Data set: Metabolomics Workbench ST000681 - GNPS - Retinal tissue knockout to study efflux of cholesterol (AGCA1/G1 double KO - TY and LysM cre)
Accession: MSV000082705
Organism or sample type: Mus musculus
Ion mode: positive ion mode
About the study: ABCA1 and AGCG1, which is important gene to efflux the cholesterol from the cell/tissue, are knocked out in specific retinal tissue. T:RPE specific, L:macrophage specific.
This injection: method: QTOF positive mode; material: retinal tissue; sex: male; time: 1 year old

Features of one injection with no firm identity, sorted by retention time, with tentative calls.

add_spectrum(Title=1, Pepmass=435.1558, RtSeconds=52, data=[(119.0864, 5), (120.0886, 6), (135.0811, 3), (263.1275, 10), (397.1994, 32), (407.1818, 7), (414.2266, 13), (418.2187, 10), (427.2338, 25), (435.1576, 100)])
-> Fragments with one fitting formula: 135.0811 C9H11O+, 119.0864 C9H11+. No formula scored well. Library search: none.

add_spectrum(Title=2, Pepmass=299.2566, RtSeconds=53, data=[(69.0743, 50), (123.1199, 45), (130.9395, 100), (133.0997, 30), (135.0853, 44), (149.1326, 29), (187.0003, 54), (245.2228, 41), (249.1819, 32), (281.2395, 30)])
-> Precursor loses 3 H2O to 245.2228. No formula scored well. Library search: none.

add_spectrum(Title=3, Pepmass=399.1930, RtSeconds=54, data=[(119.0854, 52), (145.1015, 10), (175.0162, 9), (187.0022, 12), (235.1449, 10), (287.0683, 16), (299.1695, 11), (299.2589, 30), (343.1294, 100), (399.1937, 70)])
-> Precursor loses C4H8 to 343.1294. Fragments with one fitting formula: 145.1015 C11H13+, 119.0854 C9H11+. No formula scored well. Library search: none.

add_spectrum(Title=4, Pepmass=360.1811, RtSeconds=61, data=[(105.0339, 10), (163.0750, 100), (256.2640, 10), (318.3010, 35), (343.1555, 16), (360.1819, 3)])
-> Tentative composition C20H26NO5+. (p = 0.83).
Annotated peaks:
- 105.0339 = C7H5O+
- 163.0750 = C10H11O2+
- 343.1555 = C20H23O5+
- 360.1819 = C20H26NO5+ precursor

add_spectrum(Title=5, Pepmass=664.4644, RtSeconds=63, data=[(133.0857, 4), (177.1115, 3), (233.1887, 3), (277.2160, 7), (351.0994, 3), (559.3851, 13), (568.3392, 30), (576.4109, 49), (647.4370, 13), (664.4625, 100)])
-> Tentative composition C34H66NO11+. (p = 0.54).
Annotated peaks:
- 133.0857 = C6H13O3+
- 177.1115 = C8H17O4+
- 233.1887 = C16H25O+
- 277.2160 = C18H29O2+
- 559.3851 = C30H55O9+
- 576.4109 = C30H58NO9+
- 647.4370 = C34H63O11+
- 664.4625 = C34H66NO11+ precursor

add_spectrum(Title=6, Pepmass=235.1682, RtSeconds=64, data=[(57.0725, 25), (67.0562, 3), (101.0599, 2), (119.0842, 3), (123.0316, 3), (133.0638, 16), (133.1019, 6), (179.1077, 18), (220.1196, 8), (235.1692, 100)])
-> Composition C15H23O2+; not identified further. This scan alone may not settle the call.

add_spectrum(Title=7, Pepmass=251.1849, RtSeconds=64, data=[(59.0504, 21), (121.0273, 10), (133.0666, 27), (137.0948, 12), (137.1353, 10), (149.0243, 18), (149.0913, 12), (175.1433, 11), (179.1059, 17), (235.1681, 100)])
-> No formula scored well. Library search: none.

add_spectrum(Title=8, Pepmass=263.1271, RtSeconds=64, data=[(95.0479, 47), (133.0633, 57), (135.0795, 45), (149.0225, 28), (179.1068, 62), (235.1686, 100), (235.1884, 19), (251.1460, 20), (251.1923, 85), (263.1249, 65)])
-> No formula scored well. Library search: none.

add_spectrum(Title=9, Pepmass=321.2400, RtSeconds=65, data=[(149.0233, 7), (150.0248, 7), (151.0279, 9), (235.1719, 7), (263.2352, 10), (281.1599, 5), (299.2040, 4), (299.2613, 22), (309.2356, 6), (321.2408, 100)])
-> Tentative composition C18H34NaO3+. Another ion of the same compound would help confirm this.

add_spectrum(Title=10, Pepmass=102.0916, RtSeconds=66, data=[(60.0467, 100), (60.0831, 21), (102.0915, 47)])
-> Tentative composition C5H12NO+. Some main peaks are unassigned, so the spectrum may be mixed.

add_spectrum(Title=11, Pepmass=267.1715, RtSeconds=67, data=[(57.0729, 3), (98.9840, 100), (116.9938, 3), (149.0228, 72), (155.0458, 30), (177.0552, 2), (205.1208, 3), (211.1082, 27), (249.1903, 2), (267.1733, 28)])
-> Likely Tributyl phosphate, CCCCOP(=O)(OCCCC)OCCCC (C12H27O4P, [M+H]+). (p = 0.74).
Chance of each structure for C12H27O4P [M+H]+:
- Tributyl phosphate, CCCCOP(=O)(OCCCC)OCCCC 74%
- Triisobutyl phosphate, CC(C)COP(=O)(OCC(C)C)OCC(C)C 4%
- not listed 22%
Annotated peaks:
- 98.9840 = H4O4P+
- 155.0458 = C4H12O4P+
- 211.1082 = C8H20O4P+ (*OP(=O)(OCCCC)OCCCC)
- 267.1733 = C12H28O4P+ precursor

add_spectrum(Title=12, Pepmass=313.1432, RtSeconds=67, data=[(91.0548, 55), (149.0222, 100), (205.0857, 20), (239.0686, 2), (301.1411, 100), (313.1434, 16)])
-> Likely Benzyl butyl phthalate, CCCCOC(=O)c1ccccc1C(=O)OCc1ccccc1 or a close isomer (C19H20O4, [M+H]+). (p = 0.84).
Chance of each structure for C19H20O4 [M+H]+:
- Benzyl butyl phthalate, CCCCOC(=O)c1ccccc1C(=O)OCc1ccccc1 22%
- not listed 78%
Annotated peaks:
- 91.0548 = C7H7+
- 149.0222 = C8H5O3+
- 205.0857 = C12H13O3+
- 313.1434 = C19H21O4+ precursor

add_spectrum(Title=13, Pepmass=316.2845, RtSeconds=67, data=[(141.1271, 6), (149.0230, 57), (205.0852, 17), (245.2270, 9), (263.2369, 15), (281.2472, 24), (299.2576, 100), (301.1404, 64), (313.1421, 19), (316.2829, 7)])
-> C18H38NO3+; most likely C18H34O3 as [M+NH4]+. No structure assigned.

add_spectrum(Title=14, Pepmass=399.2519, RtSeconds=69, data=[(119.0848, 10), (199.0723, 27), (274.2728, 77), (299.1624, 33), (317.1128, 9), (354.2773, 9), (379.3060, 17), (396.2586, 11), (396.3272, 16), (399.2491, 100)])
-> Tentative composition C18H40O7P+.

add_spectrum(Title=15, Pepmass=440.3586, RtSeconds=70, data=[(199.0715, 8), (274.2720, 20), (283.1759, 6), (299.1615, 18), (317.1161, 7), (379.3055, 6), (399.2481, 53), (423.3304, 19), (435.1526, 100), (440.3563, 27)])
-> Tentative composition C22H50NO7+. This scan alone may not settle the call. Some main peaks are unassigned, so the spectrum may be mixed.
